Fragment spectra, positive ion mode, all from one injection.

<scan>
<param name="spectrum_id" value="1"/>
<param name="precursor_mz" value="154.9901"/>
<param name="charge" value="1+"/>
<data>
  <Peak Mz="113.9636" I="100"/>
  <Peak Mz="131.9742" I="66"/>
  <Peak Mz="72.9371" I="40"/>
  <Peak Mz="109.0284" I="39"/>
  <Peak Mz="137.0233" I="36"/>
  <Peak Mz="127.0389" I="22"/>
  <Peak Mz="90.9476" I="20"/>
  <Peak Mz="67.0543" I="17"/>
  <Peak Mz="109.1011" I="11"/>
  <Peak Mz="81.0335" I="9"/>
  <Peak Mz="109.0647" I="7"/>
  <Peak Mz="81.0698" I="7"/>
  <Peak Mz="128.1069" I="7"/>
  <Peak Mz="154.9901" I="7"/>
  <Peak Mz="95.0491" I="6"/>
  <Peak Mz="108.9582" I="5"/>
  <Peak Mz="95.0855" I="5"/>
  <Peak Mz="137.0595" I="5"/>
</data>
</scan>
Probably not a sample metabolite as such: iron adduct ion, FeC4H7N2O+. Retention time: 116 s.

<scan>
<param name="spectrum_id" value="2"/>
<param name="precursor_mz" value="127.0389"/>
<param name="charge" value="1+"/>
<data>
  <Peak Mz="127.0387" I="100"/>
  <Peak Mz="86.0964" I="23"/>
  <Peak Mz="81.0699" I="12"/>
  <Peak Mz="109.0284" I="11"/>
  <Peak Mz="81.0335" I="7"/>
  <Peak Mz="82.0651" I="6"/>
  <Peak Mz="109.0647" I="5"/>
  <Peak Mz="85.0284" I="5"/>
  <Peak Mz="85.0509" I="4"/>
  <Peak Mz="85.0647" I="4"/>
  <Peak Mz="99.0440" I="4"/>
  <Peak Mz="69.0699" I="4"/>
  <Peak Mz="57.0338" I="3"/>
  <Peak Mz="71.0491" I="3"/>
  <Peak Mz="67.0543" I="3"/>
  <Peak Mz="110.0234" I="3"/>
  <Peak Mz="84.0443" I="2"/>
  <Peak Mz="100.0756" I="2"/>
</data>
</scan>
Neutral losses: H2O to 109.0284, CO to 99.0440, C2H2O to 85.0284, CH2O2 to 81.0335. Fragments with one fitting formula: 109.0284 C6H5O2+, 99.0440 C5H7O2+, 85.0284 C4H5O2+, 81.0335 C5H5O+, 71.0491 C4H7O+, 67.0543 C5H7+, 57.0338 C3H5O+. Retention time: 125 s.

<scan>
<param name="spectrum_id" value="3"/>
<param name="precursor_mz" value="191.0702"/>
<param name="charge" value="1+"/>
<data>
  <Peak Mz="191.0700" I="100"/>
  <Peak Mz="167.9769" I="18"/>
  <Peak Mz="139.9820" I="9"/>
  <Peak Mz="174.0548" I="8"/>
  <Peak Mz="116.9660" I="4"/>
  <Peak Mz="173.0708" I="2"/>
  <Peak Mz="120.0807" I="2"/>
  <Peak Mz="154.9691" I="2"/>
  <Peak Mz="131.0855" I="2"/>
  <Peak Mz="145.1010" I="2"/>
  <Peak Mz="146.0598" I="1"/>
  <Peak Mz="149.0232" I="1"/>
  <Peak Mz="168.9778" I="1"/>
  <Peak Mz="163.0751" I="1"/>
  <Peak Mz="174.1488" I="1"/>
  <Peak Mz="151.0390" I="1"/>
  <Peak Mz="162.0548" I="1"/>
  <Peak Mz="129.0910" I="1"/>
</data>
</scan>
Probably not a sample metabolite as such: calcium adduct ion, CaC5H15N2O3+. Retention time: 123 s.

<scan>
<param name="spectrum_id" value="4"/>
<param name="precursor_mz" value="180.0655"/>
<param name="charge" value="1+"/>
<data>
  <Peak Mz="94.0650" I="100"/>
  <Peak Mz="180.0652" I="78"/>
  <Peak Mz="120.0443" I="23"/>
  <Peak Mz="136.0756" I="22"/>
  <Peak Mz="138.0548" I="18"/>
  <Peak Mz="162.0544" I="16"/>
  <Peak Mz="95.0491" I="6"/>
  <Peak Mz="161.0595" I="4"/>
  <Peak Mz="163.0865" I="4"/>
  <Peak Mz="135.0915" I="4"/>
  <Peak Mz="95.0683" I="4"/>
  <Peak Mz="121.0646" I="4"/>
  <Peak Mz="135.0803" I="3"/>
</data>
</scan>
Tentatively 4-Acetamidobenzoic acid, CC(=O)Nc1ccc(C(=O)O)cc1 or a related isomer (C9H9NO3, [M+H]+). Retention time: 116 s.
Assigned peaks: m/z 94.0650 C6H8N+ (loss of C3H2O3); m/z 95.0491 C6H7O+ (loss of C3H3NO2); m/z 120.0443 C7H6NO+ (loss of C2H4O2); m/z 136.0756 C8H10NO+ (loss of CO2); m/z 138.0548 C7H8NO2+ (loss of C2H2O); m/z 162.0544 C9H8NO2+ (loss of H2O); m/z 180.0652 precursor
Candidates for C9H9NO3 [M+H]+, with the chance of each: 4-Acetamidobenzoic acid, CC(=O)Nc1ccc(C(=O)O)cc1: 49%; other: 51%

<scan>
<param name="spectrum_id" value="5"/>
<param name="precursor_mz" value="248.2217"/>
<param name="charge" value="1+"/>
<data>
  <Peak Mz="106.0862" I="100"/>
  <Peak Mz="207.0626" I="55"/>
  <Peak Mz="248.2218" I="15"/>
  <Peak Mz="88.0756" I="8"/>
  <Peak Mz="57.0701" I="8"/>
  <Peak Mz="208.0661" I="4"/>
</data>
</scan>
Ion C13H30NO3+, likely [M+H]+ of C13H29NO3; structure open. Retention time: 116 s.
Assigned peaks: m/z 57.0701 C4H9+ (loss of C9H21NO3); m/z 88.0756 C4H10NO+ (loss of C9H20O2); m/z 106.0862 C4H12NO2+ (loss of C9H18O); m/z 248.2218 precursor

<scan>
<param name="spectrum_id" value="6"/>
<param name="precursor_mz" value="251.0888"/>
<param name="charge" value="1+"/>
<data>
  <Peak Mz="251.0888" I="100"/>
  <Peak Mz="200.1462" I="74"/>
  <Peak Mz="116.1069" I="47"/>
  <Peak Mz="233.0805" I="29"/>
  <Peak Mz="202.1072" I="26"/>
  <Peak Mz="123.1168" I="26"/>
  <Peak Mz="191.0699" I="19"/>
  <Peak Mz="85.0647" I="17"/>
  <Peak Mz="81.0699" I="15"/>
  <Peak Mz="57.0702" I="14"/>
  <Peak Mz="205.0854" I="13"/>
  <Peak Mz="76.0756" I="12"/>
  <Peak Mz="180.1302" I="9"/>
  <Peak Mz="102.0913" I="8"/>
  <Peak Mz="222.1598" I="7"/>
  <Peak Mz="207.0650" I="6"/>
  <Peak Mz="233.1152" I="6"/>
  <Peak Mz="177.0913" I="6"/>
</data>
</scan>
Ion formula C11H16NaO5+; adduct and structure open. A better scan would help confirm this. Retention time: 125 s.

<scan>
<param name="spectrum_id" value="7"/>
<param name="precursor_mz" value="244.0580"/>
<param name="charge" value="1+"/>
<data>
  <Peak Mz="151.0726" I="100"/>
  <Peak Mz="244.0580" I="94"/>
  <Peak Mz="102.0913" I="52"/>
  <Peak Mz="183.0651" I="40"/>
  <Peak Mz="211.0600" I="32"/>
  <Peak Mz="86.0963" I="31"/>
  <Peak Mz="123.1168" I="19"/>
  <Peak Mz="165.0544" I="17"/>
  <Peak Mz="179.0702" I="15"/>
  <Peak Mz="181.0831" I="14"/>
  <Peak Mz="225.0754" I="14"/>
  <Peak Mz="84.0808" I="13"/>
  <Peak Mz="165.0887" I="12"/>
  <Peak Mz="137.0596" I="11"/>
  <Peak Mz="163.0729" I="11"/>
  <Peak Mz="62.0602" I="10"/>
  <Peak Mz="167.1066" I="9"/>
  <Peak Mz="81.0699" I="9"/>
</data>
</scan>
Fragments with one fitting formula: 137.0596 C8H9O2+, 102.0913 C5H12NO+, 86.0963 C5H12N+, 84.0808 C5H10N+, 81.0699 C6H9+, 62.0602 C2H8NO+. Commonly read as 86.0963 (leucine or isoleucine immonium), though other structures fit. Retention time: 118 s.

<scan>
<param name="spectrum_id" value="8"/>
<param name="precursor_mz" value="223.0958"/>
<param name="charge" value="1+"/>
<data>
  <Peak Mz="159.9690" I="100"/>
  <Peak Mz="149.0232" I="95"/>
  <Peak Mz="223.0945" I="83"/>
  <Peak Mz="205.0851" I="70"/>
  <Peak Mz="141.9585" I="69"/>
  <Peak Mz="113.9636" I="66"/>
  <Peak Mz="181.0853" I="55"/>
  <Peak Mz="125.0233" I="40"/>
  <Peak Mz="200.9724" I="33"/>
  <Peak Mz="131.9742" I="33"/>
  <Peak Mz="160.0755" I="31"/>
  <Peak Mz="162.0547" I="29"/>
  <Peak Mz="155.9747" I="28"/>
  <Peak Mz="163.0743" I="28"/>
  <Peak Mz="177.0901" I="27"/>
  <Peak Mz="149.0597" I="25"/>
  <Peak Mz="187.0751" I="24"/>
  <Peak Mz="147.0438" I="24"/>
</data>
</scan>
Neutral losses: H2O to 205.0851, C2H2O to 181.0853, CH2O2 to 177.0901, C2H4O2 to 163.0743. Fragments with one fitting formula: 125.0233 C6H5O3+. Retention time: 118 s.

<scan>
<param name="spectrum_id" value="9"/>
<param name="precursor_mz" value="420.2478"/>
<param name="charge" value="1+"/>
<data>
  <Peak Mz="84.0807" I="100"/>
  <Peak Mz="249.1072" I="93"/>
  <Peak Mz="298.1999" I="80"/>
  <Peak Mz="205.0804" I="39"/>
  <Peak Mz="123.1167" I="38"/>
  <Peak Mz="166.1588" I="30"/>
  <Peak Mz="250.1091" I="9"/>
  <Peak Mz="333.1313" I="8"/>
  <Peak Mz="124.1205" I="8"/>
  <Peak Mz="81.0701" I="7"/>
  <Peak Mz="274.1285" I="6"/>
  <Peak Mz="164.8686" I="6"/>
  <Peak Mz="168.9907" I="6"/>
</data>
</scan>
Fragments with one fitting formula: 166.1588 C11H20N+, 123.1167 C9H15+, 84.0807 C5H10N+, 81.0701 C6H9+. Commonly read as 84.0807 (lysine or pipecolate immonium), though other structures fit. Retention time: 130 s.

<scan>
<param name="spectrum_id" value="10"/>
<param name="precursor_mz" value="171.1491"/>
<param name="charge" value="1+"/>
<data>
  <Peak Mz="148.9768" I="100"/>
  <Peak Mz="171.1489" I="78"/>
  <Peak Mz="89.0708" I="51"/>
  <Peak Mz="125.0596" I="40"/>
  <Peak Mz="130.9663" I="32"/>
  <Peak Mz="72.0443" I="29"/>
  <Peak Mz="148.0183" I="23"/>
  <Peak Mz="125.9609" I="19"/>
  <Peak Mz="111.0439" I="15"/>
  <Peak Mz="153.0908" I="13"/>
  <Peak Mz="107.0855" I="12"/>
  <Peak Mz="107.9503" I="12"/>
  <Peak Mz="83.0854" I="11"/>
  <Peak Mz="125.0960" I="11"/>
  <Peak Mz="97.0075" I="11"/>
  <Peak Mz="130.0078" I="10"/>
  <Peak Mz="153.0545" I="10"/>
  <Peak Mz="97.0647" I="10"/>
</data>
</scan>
Ion formula C9H19N2O+; adduct and structure open. A better scan would help confirm this. Much of the strong signal is not assigned to this ion. Retention time: 120 s.

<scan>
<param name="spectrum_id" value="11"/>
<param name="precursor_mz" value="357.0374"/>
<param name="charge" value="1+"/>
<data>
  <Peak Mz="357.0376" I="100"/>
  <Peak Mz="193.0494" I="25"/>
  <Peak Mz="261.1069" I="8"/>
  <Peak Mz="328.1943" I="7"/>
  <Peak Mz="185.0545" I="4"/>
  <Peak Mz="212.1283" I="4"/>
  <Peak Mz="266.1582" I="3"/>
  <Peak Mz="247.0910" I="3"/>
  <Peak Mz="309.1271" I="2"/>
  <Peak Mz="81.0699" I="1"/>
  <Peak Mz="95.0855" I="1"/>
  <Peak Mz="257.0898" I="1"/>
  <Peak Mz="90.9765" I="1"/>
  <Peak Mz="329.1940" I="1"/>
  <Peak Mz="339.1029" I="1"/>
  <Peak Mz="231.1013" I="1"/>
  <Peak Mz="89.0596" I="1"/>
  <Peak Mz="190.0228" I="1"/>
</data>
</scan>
Ion C13H16Cl2N2NaO4+, likely [M+Na]+ of C13H16Cl2N2O4; structure open. This ion alone may not settle the call. Retention time: 133 s.
Assigned peaks: m/z 81.0699 C6H9+; m/z 95.0855 C7H11+; m/z 185.0545 C7H9N2O4+ (loss of C6H7Cl2Na); m/z 257.0898 C12H14N2NaO3+ (loss of CH2Cl2O); m/z 357.0376 precursor

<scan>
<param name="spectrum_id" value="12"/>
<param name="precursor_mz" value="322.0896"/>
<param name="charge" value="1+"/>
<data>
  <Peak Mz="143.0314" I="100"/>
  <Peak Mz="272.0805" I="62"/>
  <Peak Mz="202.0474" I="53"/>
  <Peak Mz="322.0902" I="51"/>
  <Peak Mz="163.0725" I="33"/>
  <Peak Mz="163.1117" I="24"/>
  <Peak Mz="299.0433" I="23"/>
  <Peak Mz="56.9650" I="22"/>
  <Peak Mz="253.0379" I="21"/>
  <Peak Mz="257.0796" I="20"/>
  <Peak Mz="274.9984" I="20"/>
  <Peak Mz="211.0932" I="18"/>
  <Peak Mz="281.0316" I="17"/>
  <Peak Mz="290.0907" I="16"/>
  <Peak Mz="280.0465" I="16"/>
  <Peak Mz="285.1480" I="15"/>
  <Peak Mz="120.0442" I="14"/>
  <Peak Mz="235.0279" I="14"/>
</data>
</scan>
Ion C13H17NNaO7+, likely [M+Na]+ of C13H17NO7; structure open. Retention time: 119 s.

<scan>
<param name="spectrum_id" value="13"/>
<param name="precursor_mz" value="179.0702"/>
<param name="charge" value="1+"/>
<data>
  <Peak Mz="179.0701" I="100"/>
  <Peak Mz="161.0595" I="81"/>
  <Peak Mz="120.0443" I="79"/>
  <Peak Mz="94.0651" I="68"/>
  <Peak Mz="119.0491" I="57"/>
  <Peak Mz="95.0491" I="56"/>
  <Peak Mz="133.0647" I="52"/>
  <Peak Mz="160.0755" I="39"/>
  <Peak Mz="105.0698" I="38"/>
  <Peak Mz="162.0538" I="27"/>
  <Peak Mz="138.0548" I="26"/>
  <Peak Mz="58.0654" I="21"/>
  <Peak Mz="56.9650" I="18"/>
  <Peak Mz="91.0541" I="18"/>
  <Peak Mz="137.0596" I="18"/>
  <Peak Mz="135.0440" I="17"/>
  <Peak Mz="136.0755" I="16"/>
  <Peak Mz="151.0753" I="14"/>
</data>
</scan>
Ion C10H11O3+, likely [M+H]+ of C10H10O3; structure open. Retention time: 131 s.
Assigned peaks: m/z 91.0541 C7H7+ (loss of C3H4O3); m/z 95.0491 C6H7O+ (loss of C4H4O2); m/z 105.0698 C8H9+ (loss of C2H2O3); m/z 119.0491 C8H7O+ (loss of C2H4O2); m/z 133.0647 C9H9O+ (loss of CH2O2); m/z 135.0440 C8H7O2+ (loss of C2H4O); m/z 137.0596 C8H9O2+ (loss of C2H2O); m/z 151.0753 C9H11O2+ (loss of CO); m/z 161.0595 C10H9O2+ (loss of H2O); m/z 179.0701 precursor

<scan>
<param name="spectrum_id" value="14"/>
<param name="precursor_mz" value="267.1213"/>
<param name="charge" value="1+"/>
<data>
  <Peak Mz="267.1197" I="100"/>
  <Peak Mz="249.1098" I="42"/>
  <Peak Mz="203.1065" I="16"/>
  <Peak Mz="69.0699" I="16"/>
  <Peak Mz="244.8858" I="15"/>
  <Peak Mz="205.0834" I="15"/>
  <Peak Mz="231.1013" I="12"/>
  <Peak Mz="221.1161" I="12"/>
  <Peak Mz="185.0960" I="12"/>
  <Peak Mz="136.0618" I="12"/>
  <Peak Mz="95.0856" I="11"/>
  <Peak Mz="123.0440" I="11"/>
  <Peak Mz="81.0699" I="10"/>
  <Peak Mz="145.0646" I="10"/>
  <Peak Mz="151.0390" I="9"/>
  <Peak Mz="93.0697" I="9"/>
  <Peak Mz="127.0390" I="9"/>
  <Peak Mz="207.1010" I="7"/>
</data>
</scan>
Neutral losses: H2O to 249.1098, 2 H2O to 231.1013, CH2O2 to 221.1161, CH2O2 + H2O to 203.1065. Fragments with one fitting formula: 136.0618 C5H6N5+, 127.0390 C6H7O3+, 123.0440 C7H7O2+, 95.0856 C7H11+, 93.0697 C7H9+, 81.0699 C6H9+, 69.0699 C5H9+. Commonly read as 136.0618 (protonated adenine), though other structures fit. Retention time: 122 s.

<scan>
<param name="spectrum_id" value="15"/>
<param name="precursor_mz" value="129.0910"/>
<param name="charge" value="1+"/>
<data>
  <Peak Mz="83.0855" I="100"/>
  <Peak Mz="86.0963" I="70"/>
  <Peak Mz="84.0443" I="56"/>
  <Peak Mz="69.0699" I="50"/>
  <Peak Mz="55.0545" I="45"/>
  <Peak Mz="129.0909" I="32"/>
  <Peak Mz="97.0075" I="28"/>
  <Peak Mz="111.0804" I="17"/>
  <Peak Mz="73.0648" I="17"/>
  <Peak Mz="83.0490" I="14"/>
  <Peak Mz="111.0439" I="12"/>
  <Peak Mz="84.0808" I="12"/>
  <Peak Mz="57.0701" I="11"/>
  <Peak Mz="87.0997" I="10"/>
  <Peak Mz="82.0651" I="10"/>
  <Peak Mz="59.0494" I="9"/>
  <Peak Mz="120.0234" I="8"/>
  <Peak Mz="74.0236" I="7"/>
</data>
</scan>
Neutral losses: H2O to 111.0804, CH2O2 to 83.0855, C2H6O to 83.0490, C2H4O2 to 69.0699. Fragments with one fitting formula: 111.0804 C7H11O+, 84.0808 C5H10N+, 84.0443 C4H6NO+, 83.0855 C6H11+, 83.0490 C5H7O+, 82.0651 C5H8N+, 73.0648 C4H9O+, 69.0699 C5H9+, 59.0494 C3H7O+, 57.0701 C4H9+, 55.0545 C4H7+. Commonly read as 84.0443 (glutamate or glutamine fragment), though other structures fit. Retention time: 127 s.

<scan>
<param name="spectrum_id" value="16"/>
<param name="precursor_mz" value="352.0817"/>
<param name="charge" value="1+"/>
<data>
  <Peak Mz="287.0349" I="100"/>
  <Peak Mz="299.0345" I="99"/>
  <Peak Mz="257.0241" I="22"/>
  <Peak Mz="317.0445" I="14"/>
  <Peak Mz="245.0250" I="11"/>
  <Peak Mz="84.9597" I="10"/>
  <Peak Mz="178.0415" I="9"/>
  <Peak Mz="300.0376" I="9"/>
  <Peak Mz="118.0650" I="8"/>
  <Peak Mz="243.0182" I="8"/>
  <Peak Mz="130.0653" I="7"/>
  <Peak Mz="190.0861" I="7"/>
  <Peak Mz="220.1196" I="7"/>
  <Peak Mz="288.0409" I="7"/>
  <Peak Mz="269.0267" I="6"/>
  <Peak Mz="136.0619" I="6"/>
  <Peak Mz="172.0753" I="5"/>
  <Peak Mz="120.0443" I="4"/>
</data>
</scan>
[M+NH4]+ of C13H16Cl2N2O4; best candidate, uncertain: CC(=O)Nc1ccc(C(O)C(CO)NC(=O)C(Cl)Cl)cc1. Retention time: 112 s.
Assigned peaks: m/z 84.9597 CH3Cl2+; m/z 118.0650 C8H8N+; m/z 120.0443 C7H6NO+; m/z 130.0653 C9H8N+; m/z 172.0753 C11H10NO+ (loss of C2H10Cl2N2O3); m/z 178.0415 C10H9ClN+ (loss of C3H11ClN2O4); m/z 190.0861 C11H12NO2+ (loss of C2H8Cl2N2O2); m/z 243.0182 C8H13Cl2O4+ (loss of C5H7N3); m/z 257.0241 C11H11Cl2N2O+ (loss of C2H9NO3); m/z 287.0349 C12H13Cl2N2O2+ (loss of CH7NO2); m/z 299.0345 C13H13Cl2N2O2+ (loss of 2 H2O + NH3); m/z 317.0445 C13H15Cl2N2O3+ (loss of H2O + NH3)
Candidates for C13H16Cl2N2O4 [M+NH4]+, with the chance of each: CC(=O)Nc1ccc(C(O)C(CO)NC(=O)C(Cl)Cl)cc1: 66%; CC(=O)Nc1cccc(C(O)C(CO)NC(=O)C(Cl)Cl)c1 (in silico): 3%; other: 31%

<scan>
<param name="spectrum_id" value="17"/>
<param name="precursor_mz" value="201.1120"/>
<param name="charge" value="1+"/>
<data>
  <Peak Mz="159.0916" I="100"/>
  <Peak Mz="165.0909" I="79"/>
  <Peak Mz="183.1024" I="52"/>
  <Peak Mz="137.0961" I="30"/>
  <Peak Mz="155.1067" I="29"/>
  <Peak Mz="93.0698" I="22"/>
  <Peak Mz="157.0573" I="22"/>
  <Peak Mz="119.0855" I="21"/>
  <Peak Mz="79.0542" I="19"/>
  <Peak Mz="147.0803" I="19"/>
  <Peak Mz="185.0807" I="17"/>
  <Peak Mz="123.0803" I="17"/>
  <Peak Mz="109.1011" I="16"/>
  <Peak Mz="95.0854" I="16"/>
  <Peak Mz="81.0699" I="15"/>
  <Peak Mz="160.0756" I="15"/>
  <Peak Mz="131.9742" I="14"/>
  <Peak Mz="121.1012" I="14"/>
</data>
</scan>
Ion formula C10H17O4+; adduct and structure open. Retention time: 128 s.
Assigned peaks: m/z 79.0542 C6H7+ (loss of C4H10O4); m/z 81.0699 C6H9+ (loss of C4H8O4); m/z 93.0698 C7H9+ (loss of C3H8O4); m/z 95.0854 C7H11+ (loss of C3H6O4); m/z 109.1011 C8H13+ (loss of C2H4O4); m/z 119.0855 C9H11+ (loss of CH6O4); m/z 123.0803 C8H11O+ (loss of C2H6O3); m/z 137.0961 C9H13O+ (loss of CH2O2 + H2O); m/z 147.0803 C10H11O+ (loss of 3 H2O); m/z 155.1067 C9H15O2+ (loss of CH2O2); m/z 165.0909 C10H13O2+ (loss of 2 H2O); m/z 185.0807 C9H13O4+ (loss of CH4)

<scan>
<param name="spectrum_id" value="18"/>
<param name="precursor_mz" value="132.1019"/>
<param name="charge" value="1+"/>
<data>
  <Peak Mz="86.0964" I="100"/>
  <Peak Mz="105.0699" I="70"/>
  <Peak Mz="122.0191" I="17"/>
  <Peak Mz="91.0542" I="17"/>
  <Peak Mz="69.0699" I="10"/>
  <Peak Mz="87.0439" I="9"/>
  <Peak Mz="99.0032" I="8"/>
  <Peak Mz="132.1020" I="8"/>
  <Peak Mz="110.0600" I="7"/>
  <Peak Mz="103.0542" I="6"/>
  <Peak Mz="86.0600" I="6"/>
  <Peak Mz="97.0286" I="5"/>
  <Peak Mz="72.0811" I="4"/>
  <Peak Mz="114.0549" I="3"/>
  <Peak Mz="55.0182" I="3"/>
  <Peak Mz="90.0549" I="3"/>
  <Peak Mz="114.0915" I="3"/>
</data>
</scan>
Ion C6H14NO2+, likely [M+H]+ of C6H13NO2; structure open. Retention time: 118 s.

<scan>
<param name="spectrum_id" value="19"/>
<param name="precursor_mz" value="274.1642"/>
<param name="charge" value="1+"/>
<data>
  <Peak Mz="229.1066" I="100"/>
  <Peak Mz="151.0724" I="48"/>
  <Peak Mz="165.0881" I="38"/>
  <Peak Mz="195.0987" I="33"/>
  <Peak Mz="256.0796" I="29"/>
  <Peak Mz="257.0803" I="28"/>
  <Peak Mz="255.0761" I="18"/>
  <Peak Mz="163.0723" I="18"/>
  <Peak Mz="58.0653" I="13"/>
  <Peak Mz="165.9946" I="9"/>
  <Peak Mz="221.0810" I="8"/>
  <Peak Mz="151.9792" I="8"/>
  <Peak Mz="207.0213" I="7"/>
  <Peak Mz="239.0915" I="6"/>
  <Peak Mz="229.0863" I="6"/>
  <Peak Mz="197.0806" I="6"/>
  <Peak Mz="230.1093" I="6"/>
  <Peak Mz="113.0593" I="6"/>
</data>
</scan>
Ion C13H24NO5+, likely [M+NH4]+ of C13H20O5; structure open. Retention time: 112 s.

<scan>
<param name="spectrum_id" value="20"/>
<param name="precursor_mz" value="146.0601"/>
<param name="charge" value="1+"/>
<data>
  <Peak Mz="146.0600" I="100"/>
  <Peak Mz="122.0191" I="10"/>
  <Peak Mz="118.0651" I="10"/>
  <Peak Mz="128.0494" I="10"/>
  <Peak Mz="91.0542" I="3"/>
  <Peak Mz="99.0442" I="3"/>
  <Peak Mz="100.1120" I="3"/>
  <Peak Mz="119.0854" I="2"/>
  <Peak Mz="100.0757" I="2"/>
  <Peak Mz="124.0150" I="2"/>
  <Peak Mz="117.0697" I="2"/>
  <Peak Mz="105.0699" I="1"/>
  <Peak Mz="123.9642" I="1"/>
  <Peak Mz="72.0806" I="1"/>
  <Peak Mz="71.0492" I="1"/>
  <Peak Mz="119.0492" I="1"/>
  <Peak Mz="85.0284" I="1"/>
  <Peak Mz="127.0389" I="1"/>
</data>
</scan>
Tentative composition C9H8NO+. Retention time: 127 s.

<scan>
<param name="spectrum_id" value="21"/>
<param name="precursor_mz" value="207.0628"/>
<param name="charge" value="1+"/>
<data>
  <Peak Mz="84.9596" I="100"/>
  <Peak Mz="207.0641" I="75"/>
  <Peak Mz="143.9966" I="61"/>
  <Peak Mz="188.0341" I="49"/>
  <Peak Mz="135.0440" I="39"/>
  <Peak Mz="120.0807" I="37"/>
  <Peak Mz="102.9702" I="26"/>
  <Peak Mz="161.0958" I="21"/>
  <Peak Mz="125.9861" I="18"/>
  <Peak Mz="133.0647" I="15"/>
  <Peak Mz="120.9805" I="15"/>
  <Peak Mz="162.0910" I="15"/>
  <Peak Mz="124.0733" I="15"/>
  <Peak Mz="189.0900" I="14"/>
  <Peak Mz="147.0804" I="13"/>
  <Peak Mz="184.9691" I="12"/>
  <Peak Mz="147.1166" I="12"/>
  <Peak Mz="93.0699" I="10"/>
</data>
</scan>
Fragments with one fitting formula: 93.0699 C7H9+. Retention time: 121 s.

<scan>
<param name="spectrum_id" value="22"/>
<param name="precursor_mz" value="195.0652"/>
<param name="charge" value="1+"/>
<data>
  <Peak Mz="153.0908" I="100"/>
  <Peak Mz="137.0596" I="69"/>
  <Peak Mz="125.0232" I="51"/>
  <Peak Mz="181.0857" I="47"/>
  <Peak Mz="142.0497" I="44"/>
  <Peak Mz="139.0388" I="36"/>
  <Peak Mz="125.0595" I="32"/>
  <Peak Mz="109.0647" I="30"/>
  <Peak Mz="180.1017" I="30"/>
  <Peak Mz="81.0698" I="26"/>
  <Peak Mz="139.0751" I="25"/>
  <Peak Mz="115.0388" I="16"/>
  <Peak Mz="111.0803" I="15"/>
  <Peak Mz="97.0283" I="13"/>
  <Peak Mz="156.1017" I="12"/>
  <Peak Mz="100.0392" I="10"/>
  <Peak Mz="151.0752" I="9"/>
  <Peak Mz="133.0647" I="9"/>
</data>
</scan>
Ion C10H11O4+, likely [M+H]+ of C10H10O4; structure open. Retention time: 117 s.
Assigned peaks: m/z 81.0698 C6H9+ (loss of C4H2O4); m/z 97.0283 C5H5O2+ (loss of C5H6O2); m/z 109.0647 C7H9O+ (loss of C3H2O3); m/z 111.0803 C7H11O+ (loss of C3O3); m/z 115.0388 C5H7O3+ (loss of C5H4O); m/z 125.0232 C6H5O3+ (loss of C4H6O); m/z 125.0595 C7H9O2+ (loss of C3H2O2); m/z 133.0647 C9H9O+ (loss of CH2O3); m/z 137.0596 C8H9O2+ (loss of C2H2O2); m/z 139.0388 C7H7O3+ (loss of C3H4O); m/z 139.0751 C8H11O2+ (loss of C2O2); m/z 151.0752 C9H11O2+ (loss of CO2)

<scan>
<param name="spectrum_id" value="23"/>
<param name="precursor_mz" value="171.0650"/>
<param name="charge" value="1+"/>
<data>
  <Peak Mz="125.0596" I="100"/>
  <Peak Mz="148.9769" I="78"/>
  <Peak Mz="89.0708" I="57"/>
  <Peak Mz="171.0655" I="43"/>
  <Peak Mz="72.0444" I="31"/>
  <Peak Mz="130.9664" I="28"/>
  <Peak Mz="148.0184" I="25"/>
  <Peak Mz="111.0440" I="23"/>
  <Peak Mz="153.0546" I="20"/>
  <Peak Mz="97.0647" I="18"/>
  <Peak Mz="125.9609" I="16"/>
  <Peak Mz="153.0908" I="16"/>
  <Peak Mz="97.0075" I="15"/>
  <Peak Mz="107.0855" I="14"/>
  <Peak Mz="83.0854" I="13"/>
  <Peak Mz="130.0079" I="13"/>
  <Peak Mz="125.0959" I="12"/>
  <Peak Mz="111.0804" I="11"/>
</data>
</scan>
Ion C8H11O4+, likely [M+H]+ of C8H10O4; structure open. Retention time: 127 s.

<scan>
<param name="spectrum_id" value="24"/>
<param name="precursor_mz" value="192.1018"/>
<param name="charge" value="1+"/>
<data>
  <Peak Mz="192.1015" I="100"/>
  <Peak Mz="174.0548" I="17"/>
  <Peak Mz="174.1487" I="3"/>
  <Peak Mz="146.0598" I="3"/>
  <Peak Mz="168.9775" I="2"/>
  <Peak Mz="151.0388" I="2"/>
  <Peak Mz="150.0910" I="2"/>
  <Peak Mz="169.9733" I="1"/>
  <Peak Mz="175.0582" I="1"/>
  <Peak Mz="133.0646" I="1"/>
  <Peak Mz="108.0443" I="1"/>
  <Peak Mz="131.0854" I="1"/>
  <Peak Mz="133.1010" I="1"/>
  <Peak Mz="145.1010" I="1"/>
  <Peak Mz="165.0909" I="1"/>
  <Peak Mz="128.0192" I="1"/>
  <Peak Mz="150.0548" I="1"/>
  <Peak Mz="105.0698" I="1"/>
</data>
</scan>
Ion formula C11H14NO2+; adduct and structure open. A better scan would help confirm this. Retention time: 124 s.

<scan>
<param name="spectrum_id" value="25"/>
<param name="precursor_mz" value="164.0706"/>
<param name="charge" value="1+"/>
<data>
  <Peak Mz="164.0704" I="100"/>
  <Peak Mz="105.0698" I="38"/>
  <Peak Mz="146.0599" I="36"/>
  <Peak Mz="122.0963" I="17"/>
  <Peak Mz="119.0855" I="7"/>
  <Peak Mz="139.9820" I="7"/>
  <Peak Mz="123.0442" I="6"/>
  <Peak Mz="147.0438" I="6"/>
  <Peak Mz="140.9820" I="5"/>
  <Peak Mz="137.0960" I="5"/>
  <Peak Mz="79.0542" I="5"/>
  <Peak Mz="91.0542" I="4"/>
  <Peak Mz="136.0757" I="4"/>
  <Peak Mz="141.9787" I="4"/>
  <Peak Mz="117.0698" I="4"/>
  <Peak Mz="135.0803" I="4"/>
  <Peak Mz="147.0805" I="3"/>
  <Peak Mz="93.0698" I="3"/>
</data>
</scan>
Tentative composition C9H10NO2+. Retention time: 129 s.
Assigned peaks: m/z 79.0542 C6H7+ (loss of C3H3NO2); m/z 91.0542 C7H7+ (loss of C2H3NO2); m/z 93.0698 C7H9+ (loss of C2HNO2); m/z 105.0698 C8H9+ (loss of CHNO2); m/z 123.0442 C7H7O2+ (loss of C2H3N); m/z 136.0757 C8H10NO+ (loss of CO); m/z 146.0599 C9H8NO+ (loss of H2O); m/z 147.0438 C9H7O2+ (loss of NH3); m/z 164.0704 precursor

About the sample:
Organism or sample type: Alternaria
Instrument: Q Exactive
Sample: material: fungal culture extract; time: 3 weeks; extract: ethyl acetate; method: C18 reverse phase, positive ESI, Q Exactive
Title: Chemical and Genetic Fungal Diversity
